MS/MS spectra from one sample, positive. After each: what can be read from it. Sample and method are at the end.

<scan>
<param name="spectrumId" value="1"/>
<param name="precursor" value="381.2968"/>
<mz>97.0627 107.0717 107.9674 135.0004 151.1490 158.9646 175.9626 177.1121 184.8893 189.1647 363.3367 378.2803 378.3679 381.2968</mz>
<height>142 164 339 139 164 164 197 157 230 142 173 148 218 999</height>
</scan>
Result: Ion formula C21H42NaO4+; adduct and structure open. Another ion of the same compound would help confirm this. Some main peaks are unassigned, so the spectrum may be mixed. Retention 806 s.

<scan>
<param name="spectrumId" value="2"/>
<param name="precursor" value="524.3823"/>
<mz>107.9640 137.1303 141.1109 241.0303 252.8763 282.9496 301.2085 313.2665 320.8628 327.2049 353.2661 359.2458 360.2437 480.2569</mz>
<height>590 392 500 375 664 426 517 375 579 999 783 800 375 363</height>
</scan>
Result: Unknown. Retention 760 s.

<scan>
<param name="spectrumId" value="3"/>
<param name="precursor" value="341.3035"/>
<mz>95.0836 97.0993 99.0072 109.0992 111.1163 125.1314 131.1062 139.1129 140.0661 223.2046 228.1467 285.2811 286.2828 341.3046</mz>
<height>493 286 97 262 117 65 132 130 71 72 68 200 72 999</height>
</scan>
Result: Tentative composition C21H41O3+. Retention 808 s.
Annotated peaks: 95.0836 C7H11+; 97.0993 C7H13+; 109.0992 C8H13+; 111.1163 C8H15+; 125.1314 C9H17+; 131.1062 C7H15O2+; 223.2046 C15H27O+; 341.3046 C21H41O3+ precursor

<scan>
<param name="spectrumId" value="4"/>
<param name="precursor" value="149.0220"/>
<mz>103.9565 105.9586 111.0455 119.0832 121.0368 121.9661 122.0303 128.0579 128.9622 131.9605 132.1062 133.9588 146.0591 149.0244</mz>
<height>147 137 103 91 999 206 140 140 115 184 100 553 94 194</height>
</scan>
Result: Tentative composition C8H5O3+. This scan alone may not settle the call. Some main peaks are unassigned, so the spectrum may be mixed. Retention 853 s.

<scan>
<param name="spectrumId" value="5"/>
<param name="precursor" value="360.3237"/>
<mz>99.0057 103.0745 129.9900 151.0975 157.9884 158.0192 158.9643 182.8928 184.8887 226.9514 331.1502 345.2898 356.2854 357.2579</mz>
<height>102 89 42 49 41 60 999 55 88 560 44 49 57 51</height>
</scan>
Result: Tentative composition C22H43NNaO+. Another ion of the same compound would help confirm this. Some main peaks are unassigned, so the spectrum may be mixed. Retention 861 s.

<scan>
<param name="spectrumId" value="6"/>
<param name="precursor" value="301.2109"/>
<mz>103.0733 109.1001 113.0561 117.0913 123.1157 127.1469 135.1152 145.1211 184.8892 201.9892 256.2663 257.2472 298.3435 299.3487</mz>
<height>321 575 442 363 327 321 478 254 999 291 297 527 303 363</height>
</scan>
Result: By mass alone: 127.1469 C9H19+, 117.0913 C6H13O2+. Retention 793 s.

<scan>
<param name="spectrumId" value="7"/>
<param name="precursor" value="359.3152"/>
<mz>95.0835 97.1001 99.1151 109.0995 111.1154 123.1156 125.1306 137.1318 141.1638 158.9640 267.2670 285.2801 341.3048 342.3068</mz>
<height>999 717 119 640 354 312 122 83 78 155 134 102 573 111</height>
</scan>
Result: Probably MG 18:0, C21H42O4, as [M+H]+. Retention 822 s.
Annotated peaks: 95.0835 C7H11+; 97.1001 C7H13+; 99.1151 C7H15+; 109.0995 C8H13+; 111.1154 C8H15+; 123.1156 C9H15+; 125.1306 C9H17+; 137.1318 C10H17+; 141.1638 C10H21+; 267.2670 C18H35O+ (loss of C3H8O3); 341.3048 C21H41O3+ (loss of H2O)

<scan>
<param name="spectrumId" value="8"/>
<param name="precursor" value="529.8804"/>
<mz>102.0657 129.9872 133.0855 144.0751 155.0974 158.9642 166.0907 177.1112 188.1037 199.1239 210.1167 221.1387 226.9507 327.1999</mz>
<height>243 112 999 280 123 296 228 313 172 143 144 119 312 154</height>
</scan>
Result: Unknown. Retention 868 s.

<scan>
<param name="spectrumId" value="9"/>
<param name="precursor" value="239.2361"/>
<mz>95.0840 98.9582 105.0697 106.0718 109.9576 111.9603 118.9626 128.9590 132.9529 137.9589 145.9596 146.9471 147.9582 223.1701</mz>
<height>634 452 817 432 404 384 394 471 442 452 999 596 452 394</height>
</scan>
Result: Tentative composition C16H31O+. This scan alone may not settle the call. Some main peaks are unassigned, so the spectrum may be mixed. Retention 759 s.

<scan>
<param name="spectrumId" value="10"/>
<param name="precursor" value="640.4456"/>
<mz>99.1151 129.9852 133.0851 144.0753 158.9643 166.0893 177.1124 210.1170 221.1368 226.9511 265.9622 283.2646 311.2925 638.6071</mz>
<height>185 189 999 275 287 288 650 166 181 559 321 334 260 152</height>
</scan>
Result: By mass alone: 99.1151 C7H15+. Retention 862 s.

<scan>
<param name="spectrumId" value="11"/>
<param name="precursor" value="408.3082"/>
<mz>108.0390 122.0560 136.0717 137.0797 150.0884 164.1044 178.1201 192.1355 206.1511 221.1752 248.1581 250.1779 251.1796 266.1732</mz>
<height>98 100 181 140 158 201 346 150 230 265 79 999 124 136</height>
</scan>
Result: Tentative formulas, best first: C24H42NO4+, score 0.88. Under C24H42NO4+: main product ions: 266.1732 C15H24NO3+, 250.1779 C15H24NO2+, 206.1511 C13H20NO+, 192.1355 C12H18NO+, 178.1201 C11H16NO+, 164.1044 C10H14NO+, 150.0884 C9H12NO+, 137.0797 C5H13O4+. Retention 784 s.

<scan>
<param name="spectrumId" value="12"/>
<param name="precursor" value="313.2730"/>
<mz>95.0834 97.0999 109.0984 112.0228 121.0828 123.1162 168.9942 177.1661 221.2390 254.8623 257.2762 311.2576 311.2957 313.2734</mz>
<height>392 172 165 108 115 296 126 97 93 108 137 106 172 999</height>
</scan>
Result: Tentative composition C19H37O3+. Retention 758 s.

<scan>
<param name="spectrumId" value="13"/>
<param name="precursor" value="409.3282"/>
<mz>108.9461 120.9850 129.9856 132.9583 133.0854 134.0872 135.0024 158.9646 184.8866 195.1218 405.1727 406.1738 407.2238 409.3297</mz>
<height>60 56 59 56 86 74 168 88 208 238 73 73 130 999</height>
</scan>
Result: Tentative composition C23H46NaO4+. Another ion of the same compound would help confirm this. Retention 872 s.

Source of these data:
Organism or sample type: Photorhabdus
MS platform: impact
Preparation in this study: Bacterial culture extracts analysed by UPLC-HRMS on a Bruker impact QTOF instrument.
Study: Xenorhabdus Photorhabdus GoetheUni
